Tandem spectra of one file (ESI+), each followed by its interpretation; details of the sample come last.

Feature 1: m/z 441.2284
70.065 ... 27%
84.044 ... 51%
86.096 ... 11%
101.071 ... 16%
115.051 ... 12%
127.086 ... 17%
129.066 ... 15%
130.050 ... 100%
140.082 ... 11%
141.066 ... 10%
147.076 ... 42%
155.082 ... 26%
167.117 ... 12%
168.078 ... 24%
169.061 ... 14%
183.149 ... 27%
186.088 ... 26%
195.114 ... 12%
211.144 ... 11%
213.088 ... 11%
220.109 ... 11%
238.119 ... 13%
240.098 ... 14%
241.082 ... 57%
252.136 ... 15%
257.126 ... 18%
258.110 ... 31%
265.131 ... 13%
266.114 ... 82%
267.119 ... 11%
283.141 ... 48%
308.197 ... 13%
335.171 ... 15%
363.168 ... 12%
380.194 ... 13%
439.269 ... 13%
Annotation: Fragments with one fitting formula: 147.076 C5H11N2O3+, 130.050 C5H8NO3+, 101.071 C4H9N2O+, 86.096 C5H12N+, 84.044 C4H6NO+, 70.065 C4H8N+. Commonly read as 84.044 (glutamate or glutamine fragment), 70.065 (proline immonium), though other structures fit. RT 164 s.

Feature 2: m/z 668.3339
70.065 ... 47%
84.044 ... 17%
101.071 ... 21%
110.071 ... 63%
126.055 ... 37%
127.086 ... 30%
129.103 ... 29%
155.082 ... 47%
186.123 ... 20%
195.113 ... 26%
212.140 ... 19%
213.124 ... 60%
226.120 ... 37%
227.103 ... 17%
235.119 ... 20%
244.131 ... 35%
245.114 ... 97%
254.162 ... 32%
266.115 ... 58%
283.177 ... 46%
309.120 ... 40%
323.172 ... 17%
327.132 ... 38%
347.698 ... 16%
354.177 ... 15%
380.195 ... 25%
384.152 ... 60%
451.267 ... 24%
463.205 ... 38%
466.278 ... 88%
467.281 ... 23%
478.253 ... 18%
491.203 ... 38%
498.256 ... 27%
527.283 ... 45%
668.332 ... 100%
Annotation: Fragments with one fitting formula: 101.071 C4H9N2O+, 84.044 C4H6NO+, 70.065 C4H8N+. Commonly read as 84.044 (glutamate or glutamine fragment), 70.065 (proline immonium), though other structures fit. RT 165 s.

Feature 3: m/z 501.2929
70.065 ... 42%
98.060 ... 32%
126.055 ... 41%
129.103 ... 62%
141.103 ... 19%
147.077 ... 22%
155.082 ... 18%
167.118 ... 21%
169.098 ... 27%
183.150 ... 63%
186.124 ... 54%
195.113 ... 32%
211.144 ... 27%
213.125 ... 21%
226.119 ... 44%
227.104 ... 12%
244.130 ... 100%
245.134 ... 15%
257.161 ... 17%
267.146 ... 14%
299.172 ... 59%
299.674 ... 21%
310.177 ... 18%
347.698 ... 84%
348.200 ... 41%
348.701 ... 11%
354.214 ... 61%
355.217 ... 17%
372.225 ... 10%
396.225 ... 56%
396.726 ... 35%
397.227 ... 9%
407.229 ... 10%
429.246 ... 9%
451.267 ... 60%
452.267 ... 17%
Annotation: Fragments with one fitting formula: 70.065 C4H8N+. Commonly read as 70.065 (proline immonium), though other structures fit. RT 165 s.

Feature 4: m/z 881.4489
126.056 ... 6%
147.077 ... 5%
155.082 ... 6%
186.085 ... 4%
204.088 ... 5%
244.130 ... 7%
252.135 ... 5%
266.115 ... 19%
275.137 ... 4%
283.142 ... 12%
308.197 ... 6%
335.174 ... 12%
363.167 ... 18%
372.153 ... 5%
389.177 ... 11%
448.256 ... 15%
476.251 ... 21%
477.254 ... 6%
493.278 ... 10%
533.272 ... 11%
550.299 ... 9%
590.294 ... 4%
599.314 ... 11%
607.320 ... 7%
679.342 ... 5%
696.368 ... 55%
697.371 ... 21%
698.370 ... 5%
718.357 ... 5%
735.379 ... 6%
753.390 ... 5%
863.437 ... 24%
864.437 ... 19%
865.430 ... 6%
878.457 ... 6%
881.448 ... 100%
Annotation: Mass differences fit H2O to 863.437. Fragments with one fitting formula: 126.056 C6H8NO2+. RT 165 s.

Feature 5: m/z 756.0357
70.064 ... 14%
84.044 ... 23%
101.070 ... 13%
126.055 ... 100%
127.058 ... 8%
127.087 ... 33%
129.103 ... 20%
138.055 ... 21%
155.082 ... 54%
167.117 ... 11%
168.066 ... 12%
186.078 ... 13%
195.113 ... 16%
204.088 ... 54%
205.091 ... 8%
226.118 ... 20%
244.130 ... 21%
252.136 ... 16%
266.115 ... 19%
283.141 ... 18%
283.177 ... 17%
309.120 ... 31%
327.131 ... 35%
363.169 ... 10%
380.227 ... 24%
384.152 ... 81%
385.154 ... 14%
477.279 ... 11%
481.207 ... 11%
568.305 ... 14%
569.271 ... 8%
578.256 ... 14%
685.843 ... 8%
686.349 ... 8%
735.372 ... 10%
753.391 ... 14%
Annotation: Fragments with one fitting formula: 168.066 C8H10NO3+, 127.087 C6H11N2O+, 101.070 C4H9N2O+, 84.044 C4H6NO+, 70.064 C4H8N+. Commonly read as 84.044 (glutamate or glutamine fragment), though other structures fit. RT 165 s.

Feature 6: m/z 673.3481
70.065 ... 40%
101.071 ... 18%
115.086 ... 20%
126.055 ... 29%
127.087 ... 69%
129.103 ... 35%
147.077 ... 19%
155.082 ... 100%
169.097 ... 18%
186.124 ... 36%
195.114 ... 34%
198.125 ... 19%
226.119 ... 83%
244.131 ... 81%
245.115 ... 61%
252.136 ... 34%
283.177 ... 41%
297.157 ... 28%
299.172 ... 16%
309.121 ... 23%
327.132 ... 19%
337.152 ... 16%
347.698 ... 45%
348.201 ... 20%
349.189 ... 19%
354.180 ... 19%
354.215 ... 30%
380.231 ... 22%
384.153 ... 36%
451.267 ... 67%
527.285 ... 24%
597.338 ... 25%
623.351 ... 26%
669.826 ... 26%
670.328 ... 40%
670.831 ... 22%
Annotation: Fragments with one fitting formula: 127.087 C6H11N2O+, 115.086 C5H11N2O+, 101.071 C4H9N2O+, 70.065 C4H8N+. Commonly read as 70.065 (proline immonium), though other structures fit. RT 166 s.

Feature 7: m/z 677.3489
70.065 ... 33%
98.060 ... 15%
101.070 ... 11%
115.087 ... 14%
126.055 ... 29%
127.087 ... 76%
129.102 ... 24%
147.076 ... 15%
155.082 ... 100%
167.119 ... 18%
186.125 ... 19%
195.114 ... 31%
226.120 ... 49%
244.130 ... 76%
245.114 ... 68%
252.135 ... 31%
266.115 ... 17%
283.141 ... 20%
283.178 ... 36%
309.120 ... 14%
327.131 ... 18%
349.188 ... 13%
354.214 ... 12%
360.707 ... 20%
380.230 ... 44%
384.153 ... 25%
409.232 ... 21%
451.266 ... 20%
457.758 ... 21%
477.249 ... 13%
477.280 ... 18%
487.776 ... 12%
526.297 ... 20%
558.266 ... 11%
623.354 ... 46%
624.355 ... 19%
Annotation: Fragments with one fitting formula: 167.119 C9H15N2O+, 147.076 C5H11N2O3+, 127.087 C6H11N2O+, 126.055 C6H8NO2+, 115.087 C5H11N2O+, 101.070 C4H9N2O+, 70.065 C4H8N+. Commonly read as 70.065 (proline immonium), though other structures fit. RT 166 s.

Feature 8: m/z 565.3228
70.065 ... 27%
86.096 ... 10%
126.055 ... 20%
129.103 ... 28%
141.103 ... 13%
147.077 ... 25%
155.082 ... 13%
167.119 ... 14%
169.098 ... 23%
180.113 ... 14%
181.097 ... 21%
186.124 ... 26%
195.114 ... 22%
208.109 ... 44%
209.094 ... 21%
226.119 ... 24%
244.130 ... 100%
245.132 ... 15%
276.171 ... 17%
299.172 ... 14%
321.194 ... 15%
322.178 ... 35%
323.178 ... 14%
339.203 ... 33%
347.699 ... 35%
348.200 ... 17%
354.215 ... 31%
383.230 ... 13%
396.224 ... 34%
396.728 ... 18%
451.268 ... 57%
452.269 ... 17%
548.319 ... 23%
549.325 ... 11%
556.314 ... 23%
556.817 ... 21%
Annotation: Fragments with one fitting formula: 167.119 C9H15N2O+, 141.103 C7H13N2O+, 86.096 C5H12N+, 70.065 C4H8N+. Commonly read as 70.065 (proline immonium), though other structures fit. RT 167 s.

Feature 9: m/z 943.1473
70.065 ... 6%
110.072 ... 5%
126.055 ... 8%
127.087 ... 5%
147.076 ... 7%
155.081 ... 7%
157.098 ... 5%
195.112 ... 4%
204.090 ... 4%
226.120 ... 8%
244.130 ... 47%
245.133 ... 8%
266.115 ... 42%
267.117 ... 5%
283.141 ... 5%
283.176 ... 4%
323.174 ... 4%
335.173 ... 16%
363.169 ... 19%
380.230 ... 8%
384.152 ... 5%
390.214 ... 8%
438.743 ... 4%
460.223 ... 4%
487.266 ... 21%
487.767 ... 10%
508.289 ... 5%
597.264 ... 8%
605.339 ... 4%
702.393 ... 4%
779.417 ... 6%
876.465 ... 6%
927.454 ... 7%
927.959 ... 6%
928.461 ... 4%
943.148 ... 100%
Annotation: Fragments with one fitting formula: 147.076 C5H11N2O3+, 70.065 C4H8N+. RT 168 s.

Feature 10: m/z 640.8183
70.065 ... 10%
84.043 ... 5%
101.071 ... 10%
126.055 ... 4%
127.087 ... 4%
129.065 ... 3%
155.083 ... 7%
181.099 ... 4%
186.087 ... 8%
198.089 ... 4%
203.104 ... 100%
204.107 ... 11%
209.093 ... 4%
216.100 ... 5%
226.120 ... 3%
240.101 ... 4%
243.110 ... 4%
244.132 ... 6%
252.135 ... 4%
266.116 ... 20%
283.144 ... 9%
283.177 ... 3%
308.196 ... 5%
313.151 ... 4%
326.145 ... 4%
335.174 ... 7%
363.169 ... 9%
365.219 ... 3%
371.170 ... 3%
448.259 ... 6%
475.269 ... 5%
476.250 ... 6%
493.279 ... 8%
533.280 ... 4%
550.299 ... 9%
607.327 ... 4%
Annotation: Fragments with one fitting formula: 101.071 C4H9N2O+, 70.065 C4H8N+. RT 169 s.

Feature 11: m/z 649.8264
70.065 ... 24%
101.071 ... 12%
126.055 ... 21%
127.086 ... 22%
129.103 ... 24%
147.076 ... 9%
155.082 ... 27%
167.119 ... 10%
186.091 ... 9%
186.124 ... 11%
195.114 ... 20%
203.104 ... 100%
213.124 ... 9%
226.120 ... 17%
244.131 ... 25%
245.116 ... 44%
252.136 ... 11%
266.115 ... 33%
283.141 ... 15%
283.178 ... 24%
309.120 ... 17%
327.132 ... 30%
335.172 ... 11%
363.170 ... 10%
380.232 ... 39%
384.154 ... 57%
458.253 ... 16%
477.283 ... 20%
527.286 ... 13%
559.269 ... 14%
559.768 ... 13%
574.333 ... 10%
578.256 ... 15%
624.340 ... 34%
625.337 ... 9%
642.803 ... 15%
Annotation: Fragments with one fitting formula: 167.119 C9H15N2O+, 147.076 C5H11N2O3+, 101.071 C4H9N2O+, 70.065 C4H8N+. Commonly read as 70.065 (proline immonium), though other structures fit. RT 170 s.

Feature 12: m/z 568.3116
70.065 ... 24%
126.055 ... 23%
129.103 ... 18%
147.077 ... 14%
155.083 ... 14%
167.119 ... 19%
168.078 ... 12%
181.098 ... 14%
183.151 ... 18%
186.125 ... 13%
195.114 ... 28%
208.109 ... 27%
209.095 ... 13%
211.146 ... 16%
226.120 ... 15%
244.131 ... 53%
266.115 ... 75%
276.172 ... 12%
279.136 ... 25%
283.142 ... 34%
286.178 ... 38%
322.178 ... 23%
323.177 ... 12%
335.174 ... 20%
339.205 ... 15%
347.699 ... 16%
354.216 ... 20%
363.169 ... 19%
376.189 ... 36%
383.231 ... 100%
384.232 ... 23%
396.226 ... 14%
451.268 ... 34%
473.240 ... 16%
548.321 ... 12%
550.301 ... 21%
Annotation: Mass differences fit H2O to 550.301. Fragments with one fitting formula: 126.055 C6H8NO2+, 70.065 C4H8N+. Commonly read as 70.065 (proline immonium), though other structures fit. RT 170 s.

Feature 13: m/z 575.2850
70.065 ... 22% "C4H8N+"
86.097 ... 23% "C5H12N+"
126.055 ... 12% "C6H8NO2+"
127.087 ... 23% "C6H11N2O+"
155.082 ... 30%
157.134 ... 19% "C8H17N2O+"
167.119 ... 8%
171.114 ... 6% "C8H15N2O2+"
172.072 ... 9% "C6H10N3O3+"
183.079 ... 8%
185.128 ... 12% "C9H17N2O2+"
195.114 ... 13% "C10H15N2O2+"
213.124 ... 41% "C10H17N2O3+"
215.118 ... 6% "C13H15N2O+"
225.198 ... 7%
226.119 ... 9% "C10H16N3O3+"
238.120 ... 9%
243.110 ... 13%
244.131 ... 11%
252.136 ... 8%
257.163 ... 27%
266.115 ... 100%
267.119 ... 10%
285.157 ... 20% "C12H21N4O4+"
310.178 ... 44%
311.180 ... 10%
328.200 ... 13%
335.172 ... 24% "C16H23N4O4+"
356.195 ... 19%
363.167 ... 20% "C17H23N4O5+"
372.191 ... 6% "C20H26N3O4+"
390.202 ... 7% "C20H28N3O5+"
403.220 ... 6%
407.229 ... 16% "C20H31N4O5+"
441.282 ... 12%
469.280 ... 6%
Annotation: Ion C27H39N6O8+, likely [M+H]+ of C27H38N6O8; structure open. A better scan would help confirm this. RT 170 s.
Candidates for C27H38N6O8 [M+H]+, with the chance of each: O=C1CCC(C(=O)NCC(=O)N2CCCC2C(=O)N2CCCC2C(=O)N2CCCC2C(=O)N2CCCC2C(=O)O)N1 (in silico) (0.16); none of these (0.84)

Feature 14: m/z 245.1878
84.045 ... 26% "C4H6NO+"
84.080 ... 2%
86.097 ... 100% "C5H12N+"
87.101 ... 3%
102.093 ... 2%
110.070 ... 6%
113.068 ... 2%
132.103 ... 14% "C6H14NO2+"
223.029 ... 3%
Annotation: [M+H]+ of C12H24N2O3; probably Leucylleucine, CC(C)CC(N)C(=O)NC(CC(C)C)C(=O)O or a near isomer. Likely class: Carboxylic acids and derivatives. RT 171 s.
Candidates for C12H24N2O3 [M+H]+, with the chance of each: Leucylleucine, CC(C)CC(N)C(=O)NC(CC(C)C)C(=O)O (0.22); H-Leu-Ile-OH, CCC(C)C(NC(=O)C(N)CC(C)C)C(=O)O (0.11); H-Ile-Leu-OH, CCC(C)C(N)C(=O)NC(CC(C)C)C(=O)O (0.06); Isoleucylisoleucine, CCC(C)C(N)C(=O)NC(C(=O)O)C(C)CC (0.03); none of these (0.58)

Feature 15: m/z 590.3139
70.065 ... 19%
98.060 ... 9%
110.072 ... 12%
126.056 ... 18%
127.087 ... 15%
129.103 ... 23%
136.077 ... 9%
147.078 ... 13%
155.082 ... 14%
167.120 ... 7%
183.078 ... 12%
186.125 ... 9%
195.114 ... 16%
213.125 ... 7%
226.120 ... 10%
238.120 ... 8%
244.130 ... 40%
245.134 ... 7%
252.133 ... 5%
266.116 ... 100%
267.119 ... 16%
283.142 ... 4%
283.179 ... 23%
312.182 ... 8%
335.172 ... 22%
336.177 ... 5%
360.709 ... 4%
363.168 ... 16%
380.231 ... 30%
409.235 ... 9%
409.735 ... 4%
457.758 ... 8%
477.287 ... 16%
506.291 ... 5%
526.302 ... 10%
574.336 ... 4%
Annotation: Fragments with one fitting formula: 136.077 C8H10NO+, 127.087 C6H11N2O+, 126.056 C6H8NO2+, 98.060 C5H8NO+, 70.065 C4H8N+. Commonly read as 70.065 (proline immonium), though other structures fit. RT 171 s.

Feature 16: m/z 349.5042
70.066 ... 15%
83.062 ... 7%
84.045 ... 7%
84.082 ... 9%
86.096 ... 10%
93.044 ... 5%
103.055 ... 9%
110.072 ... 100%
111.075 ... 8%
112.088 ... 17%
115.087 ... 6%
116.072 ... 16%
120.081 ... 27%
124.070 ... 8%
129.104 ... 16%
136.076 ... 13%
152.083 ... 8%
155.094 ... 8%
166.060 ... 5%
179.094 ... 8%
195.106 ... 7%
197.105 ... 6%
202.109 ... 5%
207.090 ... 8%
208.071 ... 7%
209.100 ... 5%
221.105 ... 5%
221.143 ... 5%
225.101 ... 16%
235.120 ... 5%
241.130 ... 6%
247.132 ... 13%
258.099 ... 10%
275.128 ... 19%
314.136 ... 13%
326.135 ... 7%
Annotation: Fragments with one fitting formula: 136.076 C8H10NO+, 120.081 C8H10N+, 116.072 C5H10NO2+, 115.087 C5H11N2O+, 103.055 C8H7+, 93.044 C5H5N2+, 86.096 C5H12N+, 84.045 C4H6NO+, 70.066 C4H8N+. Commonly read as 120.081 (phenylalanine immonium), though other structures fit. RT 172 s.

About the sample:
Source: Homo sapiens
Acquired on: maXis
Study design: Saliva from ten healthy volunteers was collected at nine time points over a day, with some time points taken before and after tooth brushing. The study profiles saliva metabolite variation over time and with brushing.
This injection: material: saliva; extract: methanol; time: time point 6
Data set: SEED - Saliva Metabolomics
